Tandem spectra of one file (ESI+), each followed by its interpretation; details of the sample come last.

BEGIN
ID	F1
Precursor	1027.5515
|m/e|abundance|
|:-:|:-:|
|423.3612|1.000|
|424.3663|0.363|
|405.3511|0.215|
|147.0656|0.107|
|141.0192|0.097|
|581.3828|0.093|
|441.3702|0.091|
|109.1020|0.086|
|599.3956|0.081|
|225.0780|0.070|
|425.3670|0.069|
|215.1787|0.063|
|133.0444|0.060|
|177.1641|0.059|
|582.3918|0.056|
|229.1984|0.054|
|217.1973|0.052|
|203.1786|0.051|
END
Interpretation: Best ion formula, uncertain: C52H83O20+. Retention 351 s.
Fragment ions: 109.1020: C8H13+ | 141.0192: C6H5O4+ | 147.0656: C6H11O4+ | 177.1641: C13H21+ | 215.1787: C16H23+ | 405.3511: C30H45+ | 423.3612: C30H47O+ | 581.3828: C36H53O6+ | 599.3956: C36H55O7+

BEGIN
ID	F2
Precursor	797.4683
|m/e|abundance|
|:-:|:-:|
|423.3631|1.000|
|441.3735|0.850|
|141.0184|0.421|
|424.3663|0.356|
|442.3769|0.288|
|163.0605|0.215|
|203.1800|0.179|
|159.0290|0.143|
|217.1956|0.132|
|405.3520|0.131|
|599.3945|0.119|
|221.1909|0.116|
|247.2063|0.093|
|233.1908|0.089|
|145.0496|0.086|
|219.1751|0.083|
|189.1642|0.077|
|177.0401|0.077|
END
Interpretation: [M+H]+ of C42H68O14; a weak lead is Soyasaponin III, CC1(C)CC(O)C2(C)CCC3(C)C(=CCC4C5(C)CCC(OC6OC(C(=O)O)C(O)C(O)C6OC6OC(CO)C(O)C(O)C6O)C(C)(CO)C5CCC43C)C2C1 or something close to it. Likely class: Prenol lipids. Retention 353 s.
Fragment ions: 141.0184: C6H5O4+ | 145.0496: C6H9O4+ | 159.0290: C6H7O5+ | 163.0605: C6H11O5+ | 177.0401: C6H9O6+ | 189.1642: C14H21+ | 203.1800: C15H23+ | 217.1956: C16H25+ | 219.1751: C15H23O+ | 221.1909: C15H25O+ | 233.1908: C16H25O+ | 247.2063: C17H27O+ | 405.3520: C30H45+ | 423.3631: C30H47O+ | 441.3735: C30H49O2+ | 599.3945: C36H55O7+
Possible structures for C42H68O14 [M+H]+ (probability): 0.69 Soyasaponin III, CC1(C)CC(O)C2(C)CCC3(C)C(=CCC4C5(C)CCC(OC6OC(C(=O)O)C(O)C(O)C6OC6OC(CO)C(O)C(O)C6O)C(C)(CO)C5CCC43C)C2C1 | 0.07 CC1(C)CC2C3=CCC4C5(C)CCC(OC6OC(C(=O)O)C(O)C(O)C6OC6OC(CO)C(O)C(O)C6O)C(C)(CO)C5CCC4(C)C3(C)CCC2(C)CC1O | 0.24 not listed

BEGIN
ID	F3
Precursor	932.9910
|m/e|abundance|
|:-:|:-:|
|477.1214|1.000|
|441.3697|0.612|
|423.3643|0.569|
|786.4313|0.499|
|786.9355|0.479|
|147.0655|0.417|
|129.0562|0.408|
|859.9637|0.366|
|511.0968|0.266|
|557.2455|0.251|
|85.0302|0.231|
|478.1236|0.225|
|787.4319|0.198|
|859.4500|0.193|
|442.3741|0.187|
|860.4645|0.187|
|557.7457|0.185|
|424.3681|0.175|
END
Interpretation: Mass differences fit C6H10O4 to 786.9355. Retention 353 s.

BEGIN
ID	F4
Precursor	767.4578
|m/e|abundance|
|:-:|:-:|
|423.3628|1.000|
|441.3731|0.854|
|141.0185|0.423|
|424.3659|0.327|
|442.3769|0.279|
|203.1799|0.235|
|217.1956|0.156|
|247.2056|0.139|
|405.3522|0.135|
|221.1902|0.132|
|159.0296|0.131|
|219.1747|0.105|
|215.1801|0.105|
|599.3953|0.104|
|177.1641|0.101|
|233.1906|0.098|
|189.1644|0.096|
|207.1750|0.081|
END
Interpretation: Likely Soyasaponin IV, CC1(C)CC(O)C2(C)CCC3(C)C(=CCC4C5(C)CCC(OC6OC(C(=O)O)C(O)C(O)C6OC6OCC(O)C(O)C6O)C(C)(CO)C5CCC43C)C2C1 or a close isomer (C41H66O13, [M+H]+). Retention 357 s.
Fragment ions: 141.0185: C6H5O4+ | 159.0296: C6H7O5+ | 177.1641: C13H21+ | 189.1644: C14H21+ | 203.1799: C15H23+ | 207.1750: C14H23O+ | 215.1801: C16H23+ | 217.1956: C16H25+ | 219.1747: C15H23O+ | 221.1902: C15H25O+ | 233.1906: C16H25O+ | 247.2056: C17H27O+ | 405.3522: C30H45+ | 423.3628: C30H47O+ | 441.3731: C30H49O2+ | 599.3953: C36H55O7+
Possible structures for C41H66O13 [M+H]+ (probability): 0.31 Soyasaponin IV, CC1(C)CC(O)C2(C)CCC3(C)C(=CCC4C5(C)CCC(OC6OC(C(=O)O)C(O)C(O)C6OC6OCC(O)C(O)C6O)C(C)(CO)C5CCC43C)C2C1 | 0.05 CC1(C)CC(O)C2(C)CCC3(C)C(=CCC4C5(C)CCC(OC6OC(C(=O)O)C(O)C(O)C6OC6OC(CO)C(O)C6O)C(C)(CO)C5CCC43C)C2C1 | 0.64 not listed

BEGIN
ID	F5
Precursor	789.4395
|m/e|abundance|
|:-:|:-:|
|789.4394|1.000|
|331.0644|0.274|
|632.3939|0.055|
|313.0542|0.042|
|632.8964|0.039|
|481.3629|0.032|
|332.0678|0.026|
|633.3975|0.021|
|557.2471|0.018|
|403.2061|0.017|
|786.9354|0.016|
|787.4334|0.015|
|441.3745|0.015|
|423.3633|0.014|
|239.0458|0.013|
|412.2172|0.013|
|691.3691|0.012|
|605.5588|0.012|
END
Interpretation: Likely Soyasaponin IV, CC1(C)CC(O)C2(C)CCC3(C)C(=CCC4C5(C)CCC(OC6OC(C(=O)O)C(O)C(O)C6OC6OCC(O)C(O)C6O)C(C)(CO)C5CCC43C)C2C1 or a close isomer (C41H66O13, [M+Na]+). Retention 358 s.
Fragment ions: 313.0542: C11H14NaO9+ | 331.0644: C11H16NaO10+ | 423.3633: C30H47O+ | 441.3745: C30H49O2+
Possible structures for C41H66O13 [M+Na]+ (probability): 0.32 Soyasaponin IV, CC1(C)CC(O)C2(C)CCC3(C)C(=CCC4C5(C)CCC(OC6OC(C(=O)O)C(O)C(O)C6OC6OCC(O)C(O)C6O)C(C)(CO)C5CCC43C)C2C1 | 0.04 CC1(C)CC(O)C2(C)CCC3(C)C(=CCC4C5(C)CCC(OC6OC(C(=O)O)C(O)C(O)C6OC6OC(CO)C(O)C6O)C(C)(CO)C5CCC43C)C2C1 | 0.64 not listed

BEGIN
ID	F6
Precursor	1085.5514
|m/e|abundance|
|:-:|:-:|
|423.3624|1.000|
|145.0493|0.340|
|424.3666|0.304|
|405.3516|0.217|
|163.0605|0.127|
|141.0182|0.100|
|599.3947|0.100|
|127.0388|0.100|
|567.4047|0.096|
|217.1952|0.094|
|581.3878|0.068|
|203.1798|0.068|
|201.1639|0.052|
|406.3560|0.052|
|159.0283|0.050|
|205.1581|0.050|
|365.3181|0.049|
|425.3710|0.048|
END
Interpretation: Likely CC1=C(O)C(=O)CC(OC2CC(C)(C)CC3C4=CCC5C6(C)CCC(OC7OC(C(=O)O)C(O)C(O)C7OC7OC(CO)C(O)C(O)C7OC7OC(CO)C(O)C(O)C7O)C(C)(CO)C6CCC5(C)C4(C)CCC23C)O1 or a close isomer (C54H84O22, [M+H]+). Retention 362 s.
Fragment ions: 127.0388: C6H7O3+ | 141.0182: C6H5O4+ | 145.0493: C6H9O4+ | 159.0283: C6H7O5+ | 163.0605: C6H11O5+ | 201.1639: C15H21+ | 203.1798: C15H23+ | 205.1581: C14H21O+ | 217.1952: C16H25+ | 405.3516: C30H45+ | 423.3624: C30H47O+ | 599.3947: C36H55O7+
Possible structures for C54H84O22 [M+H]+ (probability): 0.70 CC1=C(O)C(=O)CC(OC2CC(C)(C)CC3C4=CCC5C6(C)CCC(OC7OC(C(=O)O)C(O)C(O)C7OC7OC(CO)C(O)C(O)C7OC7OC(CO)C(O)C(O)C7O)C(C)(CO)C6CCC5(C)C4(C)CCC23C)O1 | 0.07 CC1=C(O)C(=O)CC(OC23CCC(C)(C)CC2C2=CCC4C5(C)CCC(OC6OC(C(=O)O)C(O)C(O)C6OC6OC(CO)C(O)C(O)C6OC6OC(CO)C(O)C(O)C6O)C(C)(CO)C5CCC4(C)C2(C)CC3C)O1 | 0.23 not listed

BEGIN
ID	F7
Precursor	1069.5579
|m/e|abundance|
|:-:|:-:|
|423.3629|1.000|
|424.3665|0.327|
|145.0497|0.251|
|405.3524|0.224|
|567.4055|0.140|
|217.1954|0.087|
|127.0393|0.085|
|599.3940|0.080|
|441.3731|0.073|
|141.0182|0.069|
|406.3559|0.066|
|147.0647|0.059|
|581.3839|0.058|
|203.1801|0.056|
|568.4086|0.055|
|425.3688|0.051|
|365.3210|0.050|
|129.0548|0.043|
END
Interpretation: Likely Soyasaponin bg, CC1=C(O)C(=O)CC(OC2CC(C)(C)CC3C4=CCC5C6(C)CCC(OC7OC(C(=O)O)C(O)C(O)C7OC7OC(CO)C(O)C(O)C7OC7OC(C)C(O)C(O)C7O)C(C)(CO)C6CCC5(C)C4(C)CCC23C)O1 or a close isomer (C54H84O21, [M+H]+). Retention 363 s.
Fragment ions: 127.0393: C6H7O3+ | 129.0548: C6H9O3+ | 141.0182: C6H5O4+ | 145.0497: C6H9O4+ | 147.0647: C6H11O4+ | 203.1801: C15H23+ | 217.1954: C16H25+ | 365.3210: C27H41+ | 405.3524: C30H45+ | 423.3629: C30H47O+ | 441.3731: C30H49O2+ | 599.3940: C36H55O7+
Possible structures for C54H84O21 [M+H]+ (probability): 0.72 Soyasaponin bg, CC1=C(O)C(=O)CC(OC2CC(C)(C)CC3C4=CCC5C6(C)CCC(OC7OC(C(=O)O)C(O)C(O)C7OC7OC(CO)C(O)C(O)C7OC7OC(C)C(O)C(O)C7O)C(C)(CO)C6CCC5(C)C4(C)CCC23C)O1 | 0.28 not listed

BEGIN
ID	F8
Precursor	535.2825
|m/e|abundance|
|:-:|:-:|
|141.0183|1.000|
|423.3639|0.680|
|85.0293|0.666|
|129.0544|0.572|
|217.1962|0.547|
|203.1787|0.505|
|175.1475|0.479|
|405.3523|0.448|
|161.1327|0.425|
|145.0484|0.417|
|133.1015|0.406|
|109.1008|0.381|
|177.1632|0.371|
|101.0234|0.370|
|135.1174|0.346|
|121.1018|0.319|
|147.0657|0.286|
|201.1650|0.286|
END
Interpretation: Fragments with one fitting formula: 161.1327 C12H17+, 135.1174 C10H15+, 133.1015 C10H13+, 121.1018 C9H13+, 109.1008 C8H13+, 101.0234 C4H5O3+, 85.0293 C4H5O2+. Retention 364 s.

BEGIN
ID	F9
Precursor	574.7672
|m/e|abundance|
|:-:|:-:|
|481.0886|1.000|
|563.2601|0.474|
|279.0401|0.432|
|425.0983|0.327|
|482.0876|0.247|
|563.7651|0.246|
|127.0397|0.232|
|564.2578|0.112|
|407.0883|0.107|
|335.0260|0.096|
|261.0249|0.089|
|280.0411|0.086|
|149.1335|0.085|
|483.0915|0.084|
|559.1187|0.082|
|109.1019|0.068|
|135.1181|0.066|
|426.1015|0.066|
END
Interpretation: Fragments with one fitting formula: 149.1335 C11H17+, 127.0397 C6H7O3+, 109.1019 C8H13+. Retention 366 s.

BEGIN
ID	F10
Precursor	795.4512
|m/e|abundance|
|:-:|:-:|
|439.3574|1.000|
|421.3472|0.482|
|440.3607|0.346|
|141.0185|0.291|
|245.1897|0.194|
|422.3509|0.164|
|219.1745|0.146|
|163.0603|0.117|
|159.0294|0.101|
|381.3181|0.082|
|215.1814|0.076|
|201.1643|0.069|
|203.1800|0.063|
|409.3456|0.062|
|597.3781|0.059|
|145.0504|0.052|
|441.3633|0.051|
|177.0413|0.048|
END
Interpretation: Likely CC1(C)CC(=O)C2(C)CCC3(C)C(=CCC4C5(C)CCC(OC6OC(C(=O)O)C(O)C(O)C6OC6OC(CO)C(O)C(O)C6O)C(C)(CO)C5CCC43C)C2C1 or a close isomer (C42H66O14, [M+H]+). Retention 367 s.
Fragment ions: 141.0185: C6H5O4+ | 145.0504: C6H9O4+ | 159.0294: C6H7O5+ | 163.0603: C6H11O5+ | 201.1643: C15H21+ | 203.1800: C15H23+ | 219.1745: C15H23O+ | 245.1897: C17H25O+ | 409.3456: C29H45O+ | 421.3472: C30H45O+ | 439.3574: C30H47O2+ | 597.3781: C36H53O7+

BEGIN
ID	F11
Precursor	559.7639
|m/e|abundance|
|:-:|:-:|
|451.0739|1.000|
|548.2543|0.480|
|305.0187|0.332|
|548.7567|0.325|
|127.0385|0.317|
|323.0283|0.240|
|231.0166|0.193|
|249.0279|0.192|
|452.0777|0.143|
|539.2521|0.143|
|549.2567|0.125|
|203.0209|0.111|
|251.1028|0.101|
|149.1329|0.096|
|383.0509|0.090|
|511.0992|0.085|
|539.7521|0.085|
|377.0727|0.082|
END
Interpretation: Fragments with one fitting formula: 149.1329 C11H17+. Retention 370 s.

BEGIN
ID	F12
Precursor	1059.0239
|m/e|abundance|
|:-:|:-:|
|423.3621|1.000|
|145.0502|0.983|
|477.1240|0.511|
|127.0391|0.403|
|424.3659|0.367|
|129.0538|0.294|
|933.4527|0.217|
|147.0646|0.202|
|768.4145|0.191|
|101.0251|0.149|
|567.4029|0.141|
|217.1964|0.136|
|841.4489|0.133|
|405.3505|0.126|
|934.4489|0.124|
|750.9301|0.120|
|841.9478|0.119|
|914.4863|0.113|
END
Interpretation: No annotation. Retention 371 s.

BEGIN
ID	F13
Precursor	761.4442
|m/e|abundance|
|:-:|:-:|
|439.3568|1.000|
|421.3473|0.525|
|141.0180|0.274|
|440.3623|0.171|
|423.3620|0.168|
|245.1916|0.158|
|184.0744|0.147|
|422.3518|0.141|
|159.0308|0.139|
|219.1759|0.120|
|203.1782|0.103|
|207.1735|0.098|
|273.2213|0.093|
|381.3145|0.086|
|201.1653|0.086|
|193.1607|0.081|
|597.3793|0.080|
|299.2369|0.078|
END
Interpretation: Best ion formula, uncertain: C42H65O12+. Retention 371 s.
Fragment ions: 141.0180: C6H5O4+ | 245.1916: C17H25O+ | 273.2213: C19H29O+ | 299.2369: C21H31O+ | 381.3145: C27H41O+ | 421.3473: C30H45O+ | 423.3620: C30H47O+ | 439.3568: C30H47O2+ | 597.3793: C36H53O7+

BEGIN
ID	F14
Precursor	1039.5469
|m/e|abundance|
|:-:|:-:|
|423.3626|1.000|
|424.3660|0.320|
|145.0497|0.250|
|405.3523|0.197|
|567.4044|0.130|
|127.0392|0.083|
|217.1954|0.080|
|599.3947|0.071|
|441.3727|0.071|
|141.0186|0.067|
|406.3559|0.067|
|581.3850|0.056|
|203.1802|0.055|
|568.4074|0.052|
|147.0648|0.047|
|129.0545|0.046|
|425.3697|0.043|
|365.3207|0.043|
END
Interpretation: Likely 3-Rha(1-2)Ara(1-2)GluA-22-DDMP Soyasaponenol B (NMR), CC1=C(O)C(=O)CC(OC2CC(C)(C)CC3C4=CCC5C6(C)CCC(OC7OC(C(=O)O)C(O)C(O)C7OC7OCC(O)C(O)C7OC7OC(C)C(O)C(O)C7O)C(C)(CO)C6CCC5(C)C4(C)CCC23C)O1 or a close isomer (C53H82O20, [M+H]+). Retention 372 s.
Fragment ions: 127.0392: C6H7O3+ | 129.0545: C6H9O3+ | 141.0186: C6H5O4+ | 145.0497: C6H9O4+ | 147.0648: C6H11O4+ | 203.1802: C15H23+ | 217.1954: C16H25+ | 365.3207: C27H41+ | 405.3523: C30H45+ | 423.3626: C30H47O+ | 441.3727: C30H49O2+ | 581.3850: C36H53O6+ | 599.3947: C36H55O7+
Possible structures for C53H82O20 [M+H]+ (probability): 0.80 3-Rha(1-2)Ara(1-2)GluA-22-DDMP Soyasaponenol B (NMR), CC1=C(O)C(=O)CC(OC2CC(C)(C)CC3C4=CCC5C6(C)CCC(OC7OC(C(=O)O)C(O)C(O)C7OC7OCC(O)C(O)C7OC7OC(C)C(O)C(O)C7O)C(C)(CO)C6CCC5(C)C4(C)CCC23C)O1 | 0.20 not listed

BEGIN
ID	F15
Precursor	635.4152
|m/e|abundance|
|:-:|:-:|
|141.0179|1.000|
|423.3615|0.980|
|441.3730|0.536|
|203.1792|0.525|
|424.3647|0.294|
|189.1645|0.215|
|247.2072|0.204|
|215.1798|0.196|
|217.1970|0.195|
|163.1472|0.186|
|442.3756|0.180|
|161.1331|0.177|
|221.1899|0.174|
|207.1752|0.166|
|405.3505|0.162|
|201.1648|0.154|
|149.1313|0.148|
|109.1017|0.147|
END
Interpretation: Likely formula C36H58O9 ([M+H]+, ion C36H59O9+). Retention 375 s.
Fragment ions: 109.1017: C8H13+ | 141.0179: C6H5O4+ | 161.1331: C12H17+ | 189.1645: C14H21+ | 201.1648: C15H21+ | 203.1792: C15H23+ | 207.1752: C14H23O+ | 215.1798: C16H23+ | 221.1899: C15H25O+ | 247.2072: C17H27O+ | 405.3505: C30H45+ | 423.3615: C30H47O+ | 441.3730: C30H49O2+
Possible structures for C36H58O9 [M+H]+ (probability): 0.17 soyasapogenol B 3-O-beta-glucuronide, CC1(C)CC(O)C2(C)CCC3(C)C(=CCC4C5(C)CCC(OC6OC(C(=O)O)C(O)C(O)C6O)C(C)(CO)C5CCC43C)C2C1 | 0.83 not listed

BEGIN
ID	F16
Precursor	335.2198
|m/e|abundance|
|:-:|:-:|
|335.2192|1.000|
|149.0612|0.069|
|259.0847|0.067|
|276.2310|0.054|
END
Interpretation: Ion formula C18H32NaO4+; adduct and structure open. This scan alone may not settle the call. Retention 383 s.

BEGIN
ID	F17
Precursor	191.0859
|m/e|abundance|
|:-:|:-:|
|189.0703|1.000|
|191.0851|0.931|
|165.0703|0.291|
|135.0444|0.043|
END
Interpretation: Ion formula C15H11+; adduct and structure open. Retention 417 s.

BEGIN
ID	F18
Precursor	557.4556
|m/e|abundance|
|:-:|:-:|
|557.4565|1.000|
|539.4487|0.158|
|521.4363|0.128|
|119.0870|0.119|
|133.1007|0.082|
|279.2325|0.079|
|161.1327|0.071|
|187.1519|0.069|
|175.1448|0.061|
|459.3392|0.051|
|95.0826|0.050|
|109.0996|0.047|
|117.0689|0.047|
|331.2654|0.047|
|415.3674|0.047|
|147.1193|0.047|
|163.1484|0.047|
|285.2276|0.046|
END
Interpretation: Best ion formula, uncertain: C36H61O4+. Retention 426 s.

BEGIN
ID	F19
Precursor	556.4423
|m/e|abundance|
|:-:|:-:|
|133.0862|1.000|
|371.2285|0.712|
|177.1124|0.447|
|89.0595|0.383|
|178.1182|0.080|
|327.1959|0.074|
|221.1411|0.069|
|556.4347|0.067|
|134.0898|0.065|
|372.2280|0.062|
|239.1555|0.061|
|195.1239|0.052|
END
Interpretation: Likely Octaethylene glycol monododecyl ether, CCCCCCCCCCCCOCCOCCOCCOCCOCCOCCOCCOCCO or a close isomer (C28H58O9, [M+NH4]+). Likely class: Organooxygen compounds. Retention 465 s.
Fragment ions: 89.0595: C4H9O2+ | 133.0862: C6H13O3+ | 177.1124: C8H17O4+ | 195.1239: C8H19O5+ | 371.2285: C16H35O9+
Possible structures for C28H58O9 [M+NH4]+ (probability): 0.74 Octaethylene glycol monododecyl ether, CCCCCCCCCCCCOCCOCCOCCOCCOCCOCCOCCOCCO | 0.26 not listed

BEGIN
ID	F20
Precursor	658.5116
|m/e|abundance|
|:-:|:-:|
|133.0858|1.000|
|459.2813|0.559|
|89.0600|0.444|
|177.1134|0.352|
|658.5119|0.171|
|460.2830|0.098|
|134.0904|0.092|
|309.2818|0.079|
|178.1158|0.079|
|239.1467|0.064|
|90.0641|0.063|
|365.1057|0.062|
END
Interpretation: Likely formula C33H68O11 ([M+NH4]+, ion C33H72NO11+). This scan alone may not settle the call. Retention 484 s.
Fragment ions: 89.0600: C4H9O2+ | 133.0858: C6H13O3+ | 177.1134: C8H17O4+ | 459.2813: C20H43O11+ | 658.5119: precursor
Possible structures for C33H68O11 [M+NH4]+ (probability): 0.13 CCCCCCCCCCCC(C)OCCOCCOCCOCCOCCOCCOCCOCCOCCOCCO | 0.08 C13-Alcohol-10-ethoxylate, CCCCCCCCCCCCCOCCOCCOCCOCCOCCOCCOCCOCCOCCOCCO | 0.79 not listed

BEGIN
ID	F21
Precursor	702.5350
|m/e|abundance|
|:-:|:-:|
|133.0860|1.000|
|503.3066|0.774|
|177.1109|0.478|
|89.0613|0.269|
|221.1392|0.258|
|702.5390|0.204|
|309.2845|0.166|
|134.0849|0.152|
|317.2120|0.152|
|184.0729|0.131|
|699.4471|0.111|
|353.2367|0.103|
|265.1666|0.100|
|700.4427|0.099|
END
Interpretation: Best ion formula, uncertain: C35H76NO12+. Retention 484 s.
Fragment ions: 133.0860: C6H13O3+ | 184.0729: C9H12O4+• | 221.1392: C10H21O5+ | 265.1666: C15H23NO3+• | 317.2120: C20H29O3+ | 353.2367: C23H31NO2+• | 503.3066: C22H47O12+ | 702.5390: precursor
Possible structures for C35H72O12 [M+NH4]+ (probability): 0.26 CCCCCCCCCCCCCOCCOCCOCCOCCOCCOCCOCCOCCOCCOCCOCCO | 0.04 CCCCCCCCCCCC(C)OCCOCCOCCOCCOCCOCCOCCOCCOCCOCCOCCO (in silico) | 0.70 not listed

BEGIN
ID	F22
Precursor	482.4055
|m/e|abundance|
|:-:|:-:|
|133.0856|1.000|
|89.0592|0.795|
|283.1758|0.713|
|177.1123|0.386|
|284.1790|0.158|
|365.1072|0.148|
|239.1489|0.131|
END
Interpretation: Likely formula C25H52O7 ([M+NH4]+, ion C25H56NO7+). Retention 489 s.
Fragment ions: 239.1489: C10H23O6+ | 283.1758: C12H27O7+
Possible structures for C25H52O7 [M+NH4]+ (probability): 0.27 CCCCCCCCCCCCCOCCOCCOCCOCCOCCOCCO | 0.08 CCCCCCCCCCCC(C)OCCOCCOCCOCCOCCOCCO (in silico) | 0.65 not listed

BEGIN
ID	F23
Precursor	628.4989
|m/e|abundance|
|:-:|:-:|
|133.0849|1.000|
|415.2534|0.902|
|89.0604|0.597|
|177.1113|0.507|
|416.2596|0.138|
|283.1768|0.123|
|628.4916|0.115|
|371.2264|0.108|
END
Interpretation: Likely formula C32H66O10 ([M+NH4]+, ion C32H70NO10+). Retention 507 s.
Fragment ions: 89.0604: C4H9O2+ | 283.1768: C12H27O7+ | 371.2264: C16H35O9+ | 415.2534: C18H39O10+
Possible structures for C32H66O10 [M+NH4]+ (probability): 0.29 CCCCCCCCCCCCCCOCCOCCOCCOCCOCCOCCOCCOCCOCCO | 0.04 CCCCCCCCCCCCC(C)OCCOCCOCCOCCOCCOCCOCCOCCOCCO (in silico) | 0.67 not listed

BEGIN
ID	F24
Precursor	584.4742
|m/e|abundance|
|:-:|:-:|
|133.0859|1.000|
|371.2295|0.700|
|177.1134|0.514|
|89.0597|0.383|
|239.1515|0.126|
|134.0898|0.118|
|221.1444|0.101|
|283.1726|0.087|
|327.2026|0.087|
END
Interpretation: [M+NH4]+ of C30H62O9; a weak lead is CCCCCCCCCCCCCCOCCOCCOCCOCCOCCOCCOCCOCCO or something close to it. Retention 508 s.
Fragment ions: 89.0597: C4H9O2+ | 133.0859: C6H13O3+ | 177.1134: C8H17O4+ | 239.1515: C13H21NO3+• | 327.2026: C14H31O8+ | 371.2295: C16H35O9+
Possible structures for C30H62O9 [M+NH4]+ (probability): 0.58 CCCCCCCCCCCCCCOCCOCCOCCOCCOCCOCCOCCOCCO | 0.42 not listed

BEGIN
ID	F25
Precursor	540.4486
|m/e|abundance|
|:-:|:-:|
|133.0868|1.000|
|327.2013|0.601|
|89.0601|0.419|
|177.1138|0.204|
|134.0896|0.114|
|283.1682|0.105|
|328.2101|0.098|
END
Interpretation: [M+NH4]+ of C28H58O8; a weak lead is CCCCCCCCCCCCCCOCCOCCOCCOCCOCCOCCOCCO or something close to it. Retention 511 s.
Fragment ions: 327.2013: C14H31O8+
Possible structures for C28H58O8 [M+NH4]+ (probability): 0.59 CCCCCCCCCCCCCCOCCOCCOCCOCCOCCOCCOCCO | 0.41 not listed

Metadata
Source given for the study: food metagenome
Instrument: maXis
Preparation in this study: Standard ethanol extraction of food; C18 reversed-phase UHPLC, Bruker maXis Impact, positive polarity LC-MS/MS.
Method: C18 RP-UHPLC, maXis Impact, positive LC-MS/MS
Material: Tofu
Extract: ethanol
Data set: GFOP - Food - Plate13 complex
Tags: Global FoodOmics, GFOP, food, complex foods, metabolome, microbiome
